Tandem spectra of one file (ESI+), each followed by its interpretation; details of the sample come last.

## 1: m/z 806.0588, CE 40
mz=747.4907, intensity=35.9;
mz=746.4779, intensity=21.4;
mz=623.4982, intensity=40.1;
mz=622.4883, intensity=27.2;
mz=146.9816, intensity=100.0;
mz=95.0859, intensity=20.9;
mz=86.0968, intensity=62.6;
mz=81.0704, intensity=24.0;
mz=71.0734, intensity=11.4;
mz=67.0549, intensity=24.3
Low-mass fragments fit 95.0859 C7H11+, 86.0968 C5H12N+, 81.0704 C6H9+, 67.0549 C5H7+. Often a marker: 86.0968 (leucine or isoleucine immonium); isomers are possible. No confident formula. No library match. The spectrum may be mixed. RT = 8.9 min

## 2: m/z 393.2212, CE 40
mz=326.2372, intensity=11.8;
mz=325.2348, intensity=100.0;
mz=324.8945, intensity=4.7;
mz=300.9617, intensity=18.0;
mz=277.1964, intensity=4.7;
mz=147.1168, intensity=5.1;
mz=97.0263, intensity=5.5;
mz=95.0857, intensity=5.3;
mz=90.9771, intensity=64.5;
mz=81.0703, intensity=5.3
Low-mass fragments fit 147.1168 C11H15+, 95.0857 C7H11+, 81.0703 C6H9+. No confident formula. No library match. The spectrum may be mixed. RT = 8.9 min

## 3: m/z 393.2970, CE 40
mz=393.2977, intensity=100.0, assignment=precursor;
mz=326.2390, intensity=6.2;
mz=325.2347, intensity=43.0, assignment=C17H34NaO4+;
mz=300.9625, intensity=1.8;
mz=277.1966, intensity=2.5;
mz=109.1015, intensity=2.1, assignment=C8H13+;
mz=97.0263, intensity=2.0, assignment=C3H6NaO2+;
mz=95.0857, intensity=2.6, assignment=C7H11+;
mz=90.9771, intensity=25.4;
mz=81.0703, intensity=1.9, assignment=C6H9+
Ion formula probably C22H42NaO4+. The call may need more than this one scan. Confidence 0.56. The spectrum may be mixed. RT = 8.9 min.
Ranked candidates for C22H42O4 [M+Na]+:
  0.12 Dioctyl adipate, CCCCCCCCOC(=O)CCCCC(=O)OCCCCCCCC
  0.03 Di(2-ethylhexyl) adipate, CCCCC(CC)COC(=O)CCCCC(=O)OCC(CC)CCCC
  0.85 none of these

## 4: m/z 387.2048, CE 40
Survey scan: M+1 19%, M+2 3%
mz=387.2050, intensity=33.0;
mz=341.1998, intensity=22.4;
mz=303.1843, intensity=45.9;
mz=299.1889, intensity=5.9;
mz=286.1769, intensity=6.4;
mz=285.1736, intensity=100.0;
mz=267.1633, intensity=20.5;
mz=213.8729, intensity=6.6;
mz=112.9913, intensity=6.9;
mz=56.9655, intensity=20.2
Losses from the precursor: CH2O2 to 341.1998. Candidate ion formulas, none certain: C17H31N4O4S+ 0.08. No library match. RT = 8.9 min

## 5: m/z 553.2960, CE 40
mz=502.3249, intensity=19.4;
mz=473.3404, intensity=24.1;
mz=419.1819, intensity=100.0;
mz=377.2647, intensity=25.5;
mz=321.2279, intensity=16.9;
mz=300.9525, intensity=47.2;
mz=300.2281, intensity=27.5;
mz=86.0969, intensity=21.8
Low-mass fragments fit 86.0969 C5H12N+. Often a marker: 86.0969 (leucine or isoleucine immonium); isomers are possible. No confident formula. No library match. The spectrum may be mixed. RT = 8.9 min

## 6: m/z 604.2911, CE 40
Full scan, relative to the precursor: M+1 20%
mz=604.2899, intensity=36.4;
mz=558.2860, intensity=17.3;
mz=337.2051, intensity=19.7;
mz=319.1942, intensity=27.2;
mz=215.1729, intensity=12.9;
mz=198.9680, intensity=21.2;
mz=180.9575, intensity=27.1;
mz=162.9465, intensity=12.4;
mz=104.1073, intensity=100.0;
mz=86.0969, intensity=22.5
Losses from the precursor: CH2O2 to 558.2860. Low-mass fragments fit 104.1073 C5H14NO+, 86.0969 C5H12N+. Often a marker: 104.1073 (choline), 86.0969 (leucine or isoleucine immonium); isomers are possible. No confident formula. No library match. RT = 8.9 min

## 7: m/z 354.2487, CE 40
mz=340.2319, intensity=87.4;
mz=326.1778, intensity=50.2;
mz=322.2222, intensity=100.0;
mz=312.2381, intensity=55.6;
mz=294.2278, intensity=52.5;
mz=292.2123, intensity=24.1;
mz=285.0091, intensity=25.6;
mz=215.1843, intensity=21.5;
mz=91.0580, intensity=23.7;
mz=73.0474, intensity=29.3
Ion formula probably C16H36NO7+. The call may need more than this one scan. RT = 8.9 min

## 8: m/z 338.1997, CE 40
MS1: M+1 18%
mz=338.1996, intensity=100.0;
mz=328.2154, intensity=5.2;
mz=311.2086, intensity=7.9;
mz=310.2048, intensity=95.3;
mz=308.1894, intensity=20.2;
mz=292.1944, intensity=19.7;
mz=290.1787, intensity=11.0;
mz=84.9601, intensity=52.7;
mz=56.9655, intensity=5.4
Losses from the precursor: CO to 310.2048, CH2O to 308.1894, CH2O2 to 292.1944. No confident formula. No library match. RT = 8.9 min

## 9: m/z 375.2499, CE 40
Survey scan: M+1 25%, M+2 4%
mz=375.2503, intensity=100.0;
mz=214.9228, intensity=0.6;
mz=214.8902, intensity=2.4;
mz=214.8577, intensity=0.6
Ion formula probably C21H36NaO4+. This ion alone may not settle the call. RT = 8.9 min

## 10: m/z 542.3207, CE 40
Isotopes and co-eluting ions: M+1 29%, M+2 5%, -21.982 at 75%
mz=542.3209, intensity=86.0, assignment=precursor;
mz=483.2478, intensity=100.0, assignment=C23H41NaO7P+;
mz=337.2731, intensity=18.9;
mz=146.9816, intensity=77.9, assignment=C2H5NaO4P+;
mz=95.0859, intensity=15.5, assignment=C7H11+;
mz=86.0969, intensity=43.3, assignment=C5H12N+;
mz=81.0704, intensity=18.5, assignment=C6H9+;
mz=69.0705, intensity=11.2, assignment=C5H9+;
mz=67.0549, intensity=14.7, assignment=C5H7+;
mz=55.0550, intensity=9.8, assignment=C4H7+
Probably LPC 18:2, C26H50NO7P, as [M+Na]+. Confidence 0.85. RT = 8.9 min

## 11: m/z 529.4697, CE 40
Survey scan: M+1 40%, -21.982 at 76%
mz=300.9520, intensity=4.5;
mz=276.2297, intensity=100.0, assignment=C16H31NNaO+;
mz=104.1075, intensity=9.9, assignment=C5H14NO+;
mz=86.0971, intensity=4.6, assignment=C5H12N+
Tentatively the lipid FA 16:1 amide (C16H31NO, [2M+Na]+). This ion alone may not settle the call. Confidence 0.70. RT = 8.9 min

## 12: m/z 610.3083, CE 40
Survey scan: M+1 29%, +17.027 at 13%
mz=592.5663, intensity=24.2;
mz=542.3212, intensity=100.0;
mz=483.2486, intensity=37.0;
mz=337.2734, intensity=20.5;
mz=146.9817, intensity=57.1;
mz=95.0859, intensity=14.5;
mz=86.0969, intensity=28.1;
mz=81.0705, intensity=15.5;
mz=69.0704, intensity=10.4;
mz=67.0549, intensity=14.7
Low-mass fragments fit 95.0859 C7H11+, 86.0969 C5H12N+, 81.0705 C6H9+, 69.0704 C5H9+, 67.0549 C5H7+. Often a marker: 86.0969 (leucine or isoleucine immonium); isomers are possible. No confident formula. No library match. RT = 8.9 min

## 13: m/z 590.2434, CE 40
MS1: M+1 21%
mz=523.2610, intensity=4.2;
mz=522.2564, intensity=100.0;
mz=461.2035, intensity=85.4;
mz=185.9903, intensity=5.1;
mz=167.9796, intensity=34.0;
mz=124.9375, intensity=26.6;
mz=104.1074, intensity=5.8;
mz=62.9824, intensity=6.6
Losses from the precursor: C5H7NO3 to 461.2035. Low-mass fragments fit 104.1074 C5H14NO+. No confident formula. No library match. RT = 8.9 min

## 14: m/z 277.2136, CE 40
mz=261.2233, intensity=77.9;
mz=243.2116, intensity=58.1;
mz=163.1484, intensity=30.1, assignment=C12H19+;
mz=123.1172, intensity=35.1, assignment=C9H15+;
mz=121.1015, intensity=39.3, assignment=C9H13+;
mz=109.1013, intensity=34.9, assignment=C8H13+;
mz=107.0859, intensity=43.6, assignment=C8H11+;
mz=95.0860, intensity=100.0, assignment=C7H11+;
mz=81.0704, intensity=89.8, assignment=C6H9+;
mz=67.0548, intensity=67.5, assignment=C5H7+
Ion formula probably C18H29O2+. Confidence 0.79. The spectrum may be mixed. RT = 8.9 min

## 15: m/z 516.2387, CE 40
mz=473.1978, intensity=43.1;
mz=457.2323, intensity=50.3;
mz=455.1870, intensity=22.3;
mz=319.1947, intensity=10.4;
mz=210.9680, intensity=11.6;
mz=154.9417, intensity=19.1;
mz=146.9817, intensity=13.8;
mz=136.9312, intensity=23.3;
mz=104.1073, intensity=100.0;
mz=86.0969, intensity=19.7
Low-mass fragments fit 104.1073 C5H14NO+, 86.0969 C5H12N+. Often a marker: 104.1073 (choline), 86.0969 (leucine or isoleucine immonium); isomers are possible. No confident formula. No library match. The spectrum may be mixed. RT = 9.0 min

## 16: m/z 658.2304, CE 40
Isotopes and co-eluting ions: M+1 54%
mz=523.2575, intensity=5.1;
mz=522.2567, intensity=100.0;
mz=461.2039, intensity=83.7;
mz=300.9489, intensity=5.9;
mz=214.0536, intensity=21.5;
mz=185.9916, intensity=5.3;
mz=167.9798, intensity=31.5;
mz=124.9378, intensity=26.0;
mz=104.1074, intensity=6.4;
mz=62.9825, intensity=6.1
Low-mass fragments fit 104.1074 C5H14NO+. No confident formula. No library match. RT = 9.0 min

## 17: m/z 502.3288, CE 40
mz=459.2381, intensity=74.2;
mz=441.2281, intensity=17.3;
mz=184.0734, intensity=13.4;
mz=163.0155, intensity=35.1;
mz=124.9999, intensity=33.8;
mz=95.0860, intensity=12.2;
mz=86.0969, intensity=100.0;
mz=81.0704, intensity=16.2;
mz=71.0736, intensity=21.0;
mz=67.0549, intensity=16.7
Low-mass fragments fit 95.0860 C7H11+, 86.0969 C5H12N+, 81.0704 C6H9+, 67.0549 C5H7+. No confident formula. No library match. The spectrum may be mixed. RT = 9.0 min

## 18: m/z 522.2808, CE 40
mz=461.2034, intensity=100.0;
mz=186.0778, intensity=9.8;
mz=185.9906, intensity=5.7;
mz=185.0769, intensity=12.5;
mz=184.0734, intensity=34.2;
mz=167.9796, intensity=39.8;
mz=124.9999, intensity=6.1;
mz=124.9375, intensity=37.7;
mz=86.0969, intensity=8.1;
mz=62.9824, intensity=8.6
Ion formula probably C24H45NO9P+. This ion alone may not settle the call. Some main peaks are unassigned, so the spectrum may be mixed. The spectrum may be mixed. RT = 9.0 min

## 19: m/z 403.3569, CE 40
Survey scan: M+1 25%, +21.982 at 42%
mz=403.3570, intensity=36.7, assignment=precursor;
mz=321.2280, intensity=10.8;
mz=123.0441, intensity=100.0, assignment=C7H7O2+;
mz=86.0969, intensity=7.8;
mz=57.0706, intensity=5.1, assignment=C4H9+;
mz=55.0550, intensity=4.1, assignment=C4H7+
Likely formula C27H46O2 ([M+H]+, ion C27H47O2+). This scan alone may not settle the call. Confidence 0.72. RT = 9.0 min

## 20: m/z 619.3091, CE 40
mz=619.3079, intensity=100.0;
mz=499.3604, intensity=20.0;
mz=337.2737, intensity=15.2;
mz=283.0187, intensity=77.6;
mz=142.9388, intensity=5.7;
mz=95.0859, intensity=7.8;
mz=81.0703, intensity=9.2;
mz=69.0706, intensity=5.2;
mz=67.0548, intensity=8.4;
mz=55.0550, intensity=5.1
Low-mass fragments fit 95.0859 C7H11+, 81.0703 C6H9+, 69.0706 C5H9+, 67.0548 C5H7+, 55.0550 C4H7+. No confident formula. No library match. The spectrum may be mixed. RT = 9.0 min

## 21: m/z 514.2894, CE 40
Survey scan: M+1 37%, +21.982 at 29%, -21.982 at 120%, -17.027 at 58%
mz=514.2867, intensity=20.0, assignment=precursor;
mz=458.2356, intensity=4.7;
mz=457.2325, intensity=100.0, assignment=C21H39NaO7P+;
mz=439.2219, intensity=29.5, assignment=C21H37NaO6P+;
mz=337.2743, intensity=9.8, assignment=C21H37O3+;
mz=300.9623, intensity=12.5;
mz=195.0034, intensity=9.4, assignment=C3H9NaO6P+;
mz=176.9926, intensity=5.0, assignment=C3H7NaO5P+;
mz=120.9663, intensity=9.3;
mz=81.0706, intensity=5.5, assignment=C6H9+
Likely formula C24H46NO7P ([M+Na]+, ion C24H46NNaO7P+). Likely class: Glycerophospholipids. Confidence 0.89. RT = 9.0 min.
Ranked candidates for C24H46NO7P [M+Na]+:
  0.19 CCCCCC=CCC=CCCCCCCCC(=O)OCC(O)COP(=O)(O)OCCNC (in silico)
  0.03 CCCCCC=CCC=CCCCCCCCC(=O)OC(CO)COP(=O)(O)OCCNC (in silico)
  0.78 none of these

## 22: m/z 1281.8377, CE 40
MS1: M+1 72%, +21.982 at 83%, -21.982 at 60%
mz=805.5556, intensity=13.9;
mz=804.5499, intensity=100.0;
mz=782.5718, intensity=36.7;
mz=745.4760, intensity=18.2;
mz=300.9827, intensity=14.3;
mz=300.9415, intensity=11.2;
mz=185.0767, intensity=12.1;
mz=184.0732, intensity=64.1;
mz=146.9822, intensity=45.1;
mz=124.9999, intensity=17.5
No confident formula. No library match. RT = 9.0 min

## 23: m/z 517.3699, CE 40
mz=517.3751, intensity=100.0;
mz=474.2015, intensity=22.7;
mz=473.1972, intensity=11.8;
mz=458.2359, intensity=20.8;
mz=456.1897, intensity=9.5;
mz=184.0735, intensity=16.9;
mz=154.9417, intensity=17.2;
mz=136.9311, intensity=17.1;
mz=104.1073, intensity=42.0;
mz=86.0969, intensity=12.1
Low-mass fragments fit 104.1073 C5H14NO+, 86.0969 C5H12N+. Often a marker: 104.1073 (choline); isomers are possible. No confident formula. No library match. The spectrum may be mixed. RT = 9.0 min

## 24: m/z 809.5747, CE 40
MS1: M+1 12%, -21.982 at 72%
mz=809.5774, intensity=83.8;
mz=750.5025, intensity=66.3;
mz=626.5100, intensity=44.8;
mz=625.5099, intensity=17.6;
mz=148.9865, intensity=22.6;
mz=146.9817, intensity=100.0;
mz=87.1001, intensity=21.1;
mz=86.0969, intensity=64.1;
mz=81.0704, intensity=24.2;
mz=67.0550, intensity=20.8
Losses from the precursor: C3H9N to 750.5025. Low-mass fragments fit 86.0969 C5H12N+, 81.0704 C6H9+, 67.0550 C5H7+. No confident formula. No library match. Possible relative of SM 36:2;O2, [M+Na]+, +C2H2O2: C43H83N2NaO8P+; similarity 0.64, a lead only. RT = 9.0 min

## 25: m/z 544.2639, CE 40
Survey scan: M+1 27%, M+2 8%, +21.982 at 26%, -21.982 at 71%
mz=544.2626, intensity=100.0, assignment=precursor;
mz=485.2540, intensity=71.2;
mz=457.2322, intensity=86.5, assignment=C21H39NaO7P+;
mz=439.2215, intensity=33.3;
mz=337.2734, intensity=26.9;
mz=207.9983, intensity=40.4, assignment=C3H8NNaO6P+;
mz=146.9816, intensity=51.0, assignment=C2H5NaO4P+;
mz=120.9663, intensity=25.1;
mz=86.0969, intensity=28.6, assignment=C5H12N+;
mz=81.0704, intensity=29.1, assignment=C6H9+
Tentatively the lipid LPS 18:2 (C24H44NO9P, [M+Na]+). Confidence 0.67. RT = 9.0 min

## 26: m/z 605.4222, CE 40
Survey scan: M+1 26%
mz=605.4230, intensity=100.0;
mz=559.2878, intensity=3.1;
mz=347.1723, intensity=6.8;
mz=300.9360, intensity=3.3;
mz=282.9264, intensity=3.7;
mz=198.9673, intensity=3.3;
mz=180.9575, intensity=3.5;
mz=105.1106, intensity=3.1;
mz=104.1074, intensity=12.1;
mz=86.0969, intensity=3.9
Low-mass fragments fit 104.1074 C5H14NO+, 86.0969 C5H12N+. Often a marker: 104.1074 (choline), 86.0969 (leucine or isoleucine immonium); isomers are possible. No confident formula. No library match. RT = 9.0 min

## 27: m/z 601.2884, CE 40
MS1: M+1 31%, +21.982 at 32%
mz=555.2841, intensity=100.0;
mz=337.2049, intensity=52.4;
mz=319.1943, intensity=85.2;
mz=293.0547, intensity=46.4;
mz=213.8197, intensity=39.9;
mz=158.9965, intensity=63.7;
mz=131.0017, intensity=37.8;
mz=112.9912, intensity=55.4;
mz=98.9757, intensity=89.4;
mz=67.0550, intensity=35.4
Losses from the precursor: CH2O2 to 555.2841. Low-mass fragments fit 67.0550 C5H7+. Candidate ion formulas, none certain: C27H45N4O9S+ 0.37. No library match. RT = 9.0 min

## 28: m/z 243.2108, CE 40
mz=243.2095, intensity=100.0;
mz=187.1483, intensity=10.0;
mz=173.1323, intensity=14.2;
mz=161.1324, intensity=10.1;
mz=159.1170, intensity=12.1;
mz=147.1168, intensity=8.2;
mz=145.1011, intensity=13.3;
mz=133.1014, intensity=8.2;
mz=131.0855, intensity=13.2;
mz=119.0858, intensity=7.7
Losses from the precursor: C4H8 to 187.1483. Low-mass fragments fit 173.1323 C13H17+, 161.1324 C12H17+, 159.1170 C12H15+, 147.1168 C11H15+, 145.1011 C11H13+, 133.1014 C10H13+, 131.0855 C10H11+, 119.0858 C9H11+. No confident formula. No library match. The spectrum may be mixed. RT = 9.0 min

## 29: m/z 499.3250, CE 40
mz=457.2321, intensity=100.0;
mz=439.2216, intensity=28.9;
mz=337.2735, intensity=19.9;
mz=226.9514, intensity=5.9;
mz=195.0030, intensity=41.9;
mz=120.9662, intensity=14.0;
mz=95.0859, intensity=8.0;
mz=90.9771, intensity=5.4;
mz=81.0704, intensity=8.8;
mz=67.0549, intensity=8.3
Low-mass fragments fit 95.0859 C7H11+, 81.0704 C6H9+, 67.0549 C5H7+. No confident formula. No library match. The spectrum may be mixed. RT = 9.0 min

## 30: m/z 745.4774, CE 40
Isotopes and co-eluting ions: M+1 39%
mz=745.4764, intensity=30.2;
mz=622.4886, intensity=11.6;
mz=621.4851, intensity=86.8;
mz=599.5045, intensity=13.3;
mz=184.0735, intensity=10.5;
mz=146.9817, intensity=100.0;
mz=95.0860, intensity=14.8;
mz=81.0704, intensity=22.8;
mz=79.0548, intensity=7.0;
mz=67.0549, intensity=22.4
Low-mass fragments fit 95.0860 C7H11+, 81.0704 C6H9+, 79.0548 C6H7+, 67.0549 C5H7+. Candidate ion formulas, none certain: C41H71NaO8P+ 0.13. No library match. RT = 9.0 min

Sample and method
Organism: Triticum aestivum
Instrument: Thermo Q Exactive HF-X Orbitrap
Method: positive polarity, C18
Extract: 80% methanol
Strain: Zhengmai 7698
Material: grain
Sample: cultivar: ZM7698; sample source: wheat grains
Title: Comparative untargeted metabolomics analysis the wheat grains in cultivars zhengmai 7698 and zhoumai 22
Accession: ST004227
